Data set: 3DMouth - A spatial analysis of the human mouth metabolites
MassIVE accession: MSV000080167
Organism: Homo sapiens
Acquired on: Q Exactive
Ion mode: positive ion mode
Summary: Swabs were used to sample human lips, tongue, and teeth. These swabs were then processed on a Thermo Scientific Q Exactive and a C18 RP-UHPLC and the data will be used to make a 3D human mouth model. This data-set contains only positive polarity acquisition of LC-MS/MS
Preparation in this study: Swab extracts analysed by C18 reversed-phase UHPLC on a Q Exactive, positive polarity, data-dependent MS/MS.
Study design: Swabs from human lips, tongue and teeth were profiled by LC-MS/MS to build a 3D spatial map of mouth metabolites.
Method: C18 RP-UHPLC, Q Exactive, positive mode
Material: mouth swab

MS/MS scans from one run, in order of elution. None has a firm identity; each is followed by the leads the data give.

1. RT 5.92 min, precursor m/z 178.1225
178.1225 (100) precursor, 119.0493 (41) C8H7O+, 137.0822 (23), 91.0548 (12) C7H7+, 88.0230 (6), 95.0609 (5), 155.9752 (5), 121.0667 (4), 120.0544 (4), 172.9544 (4), 136.0888 (3), 138.1040 (2), 110.0727 (1), 95.0867 (1)
Assignment: Ion formula C11H16NO+; adduct and structure open. This scan alone may not settle the call. Confidence 0.94.

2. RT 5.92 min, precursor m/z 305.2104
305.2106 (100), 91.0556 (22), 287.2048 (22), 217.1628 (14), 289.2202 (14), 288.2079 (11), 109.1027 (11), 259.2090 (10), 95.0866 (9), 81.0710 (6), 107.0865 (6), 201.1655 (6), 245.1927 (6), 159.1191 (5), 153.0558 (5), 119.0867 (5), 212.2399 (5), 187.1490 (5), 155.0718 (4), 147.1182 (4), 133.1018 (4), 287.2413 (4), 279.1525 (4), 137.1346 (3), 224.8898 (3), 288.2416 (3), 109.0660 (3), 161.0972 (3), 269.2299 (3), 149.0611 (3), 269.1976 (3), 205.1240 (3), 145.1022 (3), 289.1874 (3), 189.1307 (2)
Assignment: Ion formula C19H29O3+; adduct and structure open.

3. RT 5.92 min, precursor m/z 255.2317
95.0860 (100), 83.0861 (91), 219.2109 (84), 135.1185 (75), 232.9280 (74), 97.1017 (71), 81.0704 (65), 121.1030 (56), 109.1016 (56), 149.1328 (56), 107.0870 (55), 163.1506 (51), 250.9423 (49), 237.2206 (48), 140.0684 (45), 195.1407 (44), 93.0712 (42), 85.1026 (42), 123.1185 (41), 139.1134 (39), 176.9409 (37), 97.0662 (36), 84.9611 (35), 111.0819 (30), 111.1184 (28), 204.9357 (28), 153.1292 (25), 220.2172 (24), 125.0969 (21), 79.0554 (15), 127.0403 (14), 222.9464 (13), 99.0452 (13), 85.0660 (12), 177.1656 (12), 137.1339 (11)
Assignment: Ion formula C16H31O2+; adduct and structure open. This scan alone may not settle the call.

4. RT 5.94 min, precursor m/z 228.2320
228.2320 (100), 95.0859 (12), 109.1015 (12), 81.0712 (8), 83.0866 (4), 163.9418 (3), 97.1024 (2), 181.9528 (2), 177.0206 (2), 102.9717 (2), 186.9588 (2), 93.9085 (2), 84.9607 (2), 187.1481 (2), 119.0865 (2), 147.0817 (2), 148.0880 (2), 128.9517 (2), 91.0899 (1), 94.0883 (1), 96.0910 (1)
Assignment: Ion formula C14H30NO+; adduct and structure open. This scan alone may not settle the call.

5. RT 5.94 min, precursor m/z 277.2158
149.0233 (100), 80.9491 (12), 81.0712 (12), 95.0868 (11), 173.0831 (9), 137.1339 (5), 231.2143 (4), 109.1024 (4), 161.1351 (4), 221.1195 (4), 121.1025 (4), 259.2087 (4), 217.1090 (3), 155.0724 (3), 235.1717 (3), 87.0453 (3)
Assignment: Tentative composition C18H29O2+. This scan alone may not settle the call. Some main peaks are unassigned, so the spectrum may be mixed.

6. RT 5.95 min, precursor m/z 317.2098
317.2094 (100) precursor, 299.2004 (31) C18H28NaO2+, 271.2099 (20), 301.2209 (19), 109.1023 (11) C8H13+, 95.0866 (6) C7H11+, 121.1023 (5) C9H13+, 81.0709 (5) C6H9+, 257.1938 (5), 271.1815 (4), 229.1602 (4) C16H21O+, 129.0703 (4) C10H9+, 259.1725 (4), 273.8152 (4), 301.1896 (4), 259.2092 (4), 149.0974 (4) C10H13O+, 97.1024 (3) C7H13+, 272.2118 (3), 93.0717 (3), 107.9888 (3), 213.1659 (3), 96.9791 (3), 88.9106 (3)
Assignment: Tentative composition C18H30NaO3+. Confidence 0.63.

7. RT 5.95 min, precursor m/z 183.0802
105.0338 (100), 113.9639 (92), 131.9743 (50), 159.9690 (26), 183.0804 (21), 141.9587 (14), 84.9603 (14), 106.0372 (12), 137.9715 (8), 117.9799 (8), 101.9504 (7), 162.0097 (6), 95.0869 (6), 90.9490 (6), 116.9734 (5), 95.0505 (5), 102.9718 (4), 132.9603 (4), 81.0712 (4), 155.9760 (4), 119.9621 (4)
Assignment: Best structure, with high confidence: Benzophenone, O=C(c1ccccc1)c1ccccc1 (C13H10O, [M+H]+). Some main peaks are unassigned, so the spectrum may be mixed.

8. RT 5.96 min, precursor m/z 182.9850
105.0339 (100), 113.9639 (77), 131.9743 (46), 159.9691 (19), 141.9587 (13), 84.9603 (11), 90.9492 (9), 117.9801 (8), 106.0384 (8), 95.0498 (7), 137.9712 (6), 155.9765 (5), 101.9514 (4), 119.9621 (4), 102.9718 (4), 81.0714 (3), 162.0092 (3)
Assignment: Likely inorganic or metal-containing ion. Confidence 0.80.

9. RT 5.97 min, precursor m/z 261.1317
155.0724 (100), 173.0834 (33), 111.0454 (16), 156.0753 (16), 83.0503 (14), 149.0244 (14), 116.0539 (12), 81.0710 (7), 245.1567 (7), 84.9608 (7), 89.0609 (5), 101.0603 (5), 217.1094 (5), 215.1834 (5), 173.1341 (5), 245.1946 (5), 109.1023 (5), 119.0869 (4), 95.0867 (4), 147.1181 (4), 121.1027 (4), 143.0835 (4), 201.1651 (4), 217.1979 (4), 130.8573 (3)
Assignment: Probably not a sample metabolite as such: magnesium adduct ion, MgC12H19N3O2+. Confidence 0.65.

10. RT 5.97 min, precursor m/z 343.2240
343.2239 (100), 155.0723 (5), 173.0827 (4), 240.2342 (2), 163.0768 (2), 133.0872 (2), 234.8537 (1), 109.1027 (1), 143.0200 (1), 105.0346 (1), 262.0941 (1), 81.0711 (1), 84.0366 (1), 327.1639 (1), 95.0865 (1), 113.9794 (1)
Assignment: Ion formula C20H32NaO3+; adduct and structure open. This scan alone may not settle the call.

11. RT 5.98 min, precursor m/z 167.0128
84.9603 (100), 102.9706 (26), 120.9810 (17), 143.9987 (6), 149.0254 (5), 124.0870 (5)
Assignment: Likely inorganic or metal-containing ion. Confidence 0.80.

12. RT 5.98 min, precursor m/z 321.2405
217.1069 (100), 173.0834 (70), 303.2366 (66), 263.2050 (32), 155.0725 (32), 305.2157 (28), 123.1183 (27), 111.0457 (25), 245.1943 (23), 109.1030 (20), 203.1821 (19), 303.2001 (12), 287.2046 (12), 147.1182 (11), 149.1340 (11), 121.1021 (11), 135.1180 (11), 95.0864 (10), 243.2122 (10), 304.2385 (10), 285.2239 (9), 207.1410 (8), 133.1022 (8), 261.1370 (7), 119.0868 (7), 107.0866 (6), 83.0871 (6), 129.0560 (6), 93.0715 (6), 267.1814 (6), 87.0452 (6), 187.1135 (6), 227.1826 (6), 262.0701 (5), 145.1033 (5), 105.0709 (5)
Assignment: Tentative composition C20H33O3+. This scan alone may not settle the call. Some main peaks are unassigned, so the spectrum may be mixed.

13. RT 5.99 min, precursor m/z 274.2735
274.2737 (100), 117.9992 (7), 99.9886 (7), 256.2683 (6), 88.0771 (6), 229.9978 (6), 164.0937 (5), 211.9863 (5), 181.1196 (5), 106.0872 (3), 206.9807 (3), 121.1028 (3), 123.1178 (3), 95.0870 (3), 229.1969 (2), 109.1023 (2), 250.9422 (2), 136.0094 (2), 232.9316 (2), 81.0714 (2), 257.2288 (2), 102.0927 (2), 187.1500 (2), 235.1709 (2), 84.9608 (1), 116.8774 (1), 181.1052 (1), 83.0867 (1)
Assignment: Ion formula C16H36NO2+; adduct and structure open.

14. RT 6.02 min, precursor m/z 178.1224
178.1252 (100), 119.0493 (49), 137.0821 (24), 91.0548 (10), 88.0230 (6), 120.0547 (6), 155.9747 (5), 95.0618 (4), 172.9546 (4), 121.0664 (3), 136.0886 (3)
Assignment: Losses from the precursor: C3H9N to 119.0493. By mass alone: 91.0548 C7H7+. Possible markers: 91.0548 (benzyl or tropylium).

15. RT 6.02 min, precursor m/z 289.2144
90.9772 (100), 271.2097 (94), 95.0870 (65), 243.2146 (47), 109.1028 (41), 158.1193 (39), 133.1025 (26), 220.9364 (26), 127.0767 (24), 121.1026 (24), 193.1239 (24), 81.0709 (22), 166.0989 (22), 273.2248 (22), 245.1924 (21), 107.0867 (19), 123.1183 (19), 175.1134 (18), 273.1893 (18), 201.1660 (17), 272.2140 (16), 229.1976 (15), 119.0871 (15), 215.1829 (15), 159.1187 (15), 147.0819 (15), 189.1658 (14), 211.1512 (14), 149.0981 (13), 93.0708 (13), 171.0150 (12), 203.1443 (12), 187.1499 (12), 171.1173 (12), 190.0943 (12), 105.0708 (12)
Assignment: By mass alone: 107.0867 C8H11+, 93.0708 C7H9+, 81.0709 C6H9+.

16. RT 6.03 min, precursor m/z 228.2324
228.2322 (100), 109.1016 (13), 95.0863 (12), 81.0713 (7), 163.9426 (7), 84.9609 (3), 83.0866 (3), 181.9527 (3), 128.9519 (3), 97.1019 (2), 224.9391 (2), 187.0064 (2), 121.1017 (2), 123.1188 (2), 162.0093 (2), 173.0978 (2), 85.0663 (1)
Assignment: Ion formula C14H30NO+; adduct and structure open.
